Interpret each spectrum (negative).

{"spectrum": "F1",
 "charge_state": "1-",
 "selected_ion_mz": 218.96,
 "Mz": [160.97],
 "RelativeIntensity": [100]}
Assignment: Tentative composition C8H5Cl2O3-. A better scan would help confirm this. Observed at 40.5 min. Collision energy 35.

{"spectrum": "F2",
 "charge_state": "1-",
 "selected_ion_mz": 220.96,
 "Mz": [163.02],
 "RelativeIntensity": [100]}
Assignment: Tentative composition C8H5Cl2O3-. The selected precursor is its M+2 isotope peak. Observed at 40.4 min. Collision energy 35.

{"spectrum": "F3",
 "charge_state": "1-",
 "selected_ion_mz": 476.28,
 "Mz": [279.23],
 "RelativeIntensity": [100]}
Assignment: Likely the lipid LPE 18:2 (C23H44NO7P, [M-H]-). A better scan would help confirm this. Estimated probability 0.73. Observed at 40.4 min. Collision energy 35.

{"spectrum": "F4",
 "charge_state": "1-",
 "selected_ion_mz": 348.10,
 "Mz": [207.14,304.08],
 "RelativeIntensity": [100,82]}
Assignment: Tentative composition C16H18N3O4S-. A better scan would help confirm this. Observed at 40.3 min. Collision energy 35.

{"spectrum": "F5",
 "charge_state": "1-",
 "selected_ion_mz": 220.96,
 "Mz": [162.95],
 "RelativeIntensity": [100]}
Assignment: Composition C8H5Cl2O3-; not identified further. The selected precursor is its M+2 isotope peak. Observed at 40.4 min. Collision energy 35.

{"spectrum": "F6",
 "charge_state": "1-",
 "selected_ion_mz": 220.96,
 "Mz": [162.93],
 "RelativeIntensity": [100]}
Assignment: Tentatively 2,4-Dichlorophenoxyacetic acid, O=C(O)COc1ccc(Cl)cc1Cl (C8H6Cl2O3, [M-H]-). The selected precursor is its M+2 isotope peak. Estimated probability 0.61. Observed at 40.4 min. Collision energy 35.

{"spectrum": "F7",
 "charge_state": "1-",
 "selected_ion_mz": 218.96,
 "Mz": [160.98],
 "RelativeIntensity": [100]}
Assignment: Tentative composition C8H5Cl2O3-. Observed at 40.4 min. Collision energy 35.

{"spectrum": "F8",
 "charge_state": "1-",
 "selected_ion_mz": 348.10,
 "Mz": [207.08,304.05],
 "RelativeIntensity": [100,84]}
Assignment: Tentative composition C16H18N3O4S-. A better scan would help confirm this. Observed at 40.4 min. Collision energy 35.

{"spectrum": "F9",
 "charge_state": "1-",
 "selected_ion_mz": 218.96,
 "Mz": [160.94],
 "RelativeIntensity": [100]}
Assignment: Tentative composition C8H5Cl2O3-. Observed at 40.4 min. Collision energy 35.

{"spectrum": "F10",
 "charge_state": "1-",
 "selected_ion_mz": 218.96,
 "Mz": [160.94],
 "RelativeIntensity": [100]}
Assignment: Tentative composition C8H5Cl2O3-. Observed at 40.4 min. Collision energy 35.

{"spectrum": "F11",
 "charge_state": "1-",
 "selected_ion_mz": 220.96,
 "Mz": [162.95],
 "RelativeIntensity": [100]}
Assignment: Composition C8H5Cl2O3-; not identified further. The selected precursor is its M+2 isotope peak. Observed at 40.5 min. Collision energy 35.

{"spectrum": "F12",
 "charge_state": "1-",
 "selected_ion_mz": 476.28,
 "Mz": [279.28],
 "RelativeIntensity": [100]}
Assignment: Composition C23H43NO7P-; not identified further. A better scan would help confirm this. Observed at 40.4 min. Collision energy 35.

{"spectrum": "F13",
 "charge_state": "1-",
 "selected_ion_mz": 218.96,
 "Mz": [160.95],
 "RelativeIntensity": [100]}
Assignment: Tentative composition C8H5Cl2O3-. Observed at 40.4 min. Collision energy 35.

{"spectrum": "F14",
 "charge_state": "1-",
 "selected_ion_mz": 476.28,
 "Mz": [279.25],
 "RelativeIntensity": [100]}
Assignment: Likely the lipid LPE 18:2 (C23H44NO7P, [M-H]-). A better scan would help confirm this. Estimated probability 0.73. Observed at 40.5 min. Collision energy 35.

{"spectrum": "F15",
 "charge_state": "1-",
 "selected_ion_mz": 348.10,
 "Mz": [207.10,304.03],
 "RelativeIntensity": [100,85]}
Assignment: Tentatively Ampicillin, CC1(C)SC2C(NC(=O)C(N)c3ccccc3)C(=O)N2C1C(=O)O or a related isomer (C16H19N3O4S, [M-H]-). A better scan would help confirm this. Estimated probability 0.56. Observed at 40.4 min. Collision energy 35.
Ranked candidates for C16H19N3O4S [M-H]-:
  Ampicillin, CC1(C)SC2C(NC(=O)C(N)c3ccccc3)C(=O)N2C1C(=O)O, p=0.56
  CC1(C)SC2CN(NC(=O)Cc3ccccc3)C(=O)N2C1C(=O)O, p=0.06
  Penicillin T, CC1(C)SC2C(NC(=O)Cc3ccc(N)cc3)C(=O)N2C1C(=O)O, p=0.06
  cephradine, CC1=C(C(=O)O)N2C(=O)C(NC(=O)C(N)C3=CCC=CC3)C2SC1, p=0.04
  other, p=0.28

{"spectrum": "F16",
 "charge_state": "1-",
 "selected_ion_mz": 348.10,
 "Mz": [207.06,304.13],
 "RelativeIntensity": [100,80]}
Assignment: Tentatively Ampicillin, CC1(C)SC2C(NC(=O)C(N)c3ccccc3)C(=O)N2C1C(=O)O or a related isomer (C16H19N3O4S, [M-H]-). Estimated probability 0.60. Observed at 40.5 min. Collision energy 35.
Ranked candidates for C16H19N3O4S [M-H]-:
  Ampicillin, CC1(C)SC2C(NC(=O)C(N)c3ccccc3)C(=O)N2C1C(=O)O, p=0.60
  CC1(C)SC2CN(NC(=O)Cc3ccccc3)C(=O)N2C1C(=O)O, p=0.07
  Penicillin T, CC1(C)SC2C(NC(=O)Cc3ccc(N)cc3)C(=O)N2C1C(=O)O, p=0.07
  cephradine, CC1=C(C(=O)O)N2C(=O)C(NC(=O)C(N)C3=CCC=CC3)C2SC1, p=0.05
  other, p=0.21

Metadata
Listed for the study as a whole: Jatropha curcas, blank sample
Acquired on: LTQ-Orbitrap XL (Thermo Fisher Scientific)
Sample: dev stage: stage 1 (female flower-buds); organism: Jatropha curcas; isolate: KDRI2022_SE15_JC0001
Dataset: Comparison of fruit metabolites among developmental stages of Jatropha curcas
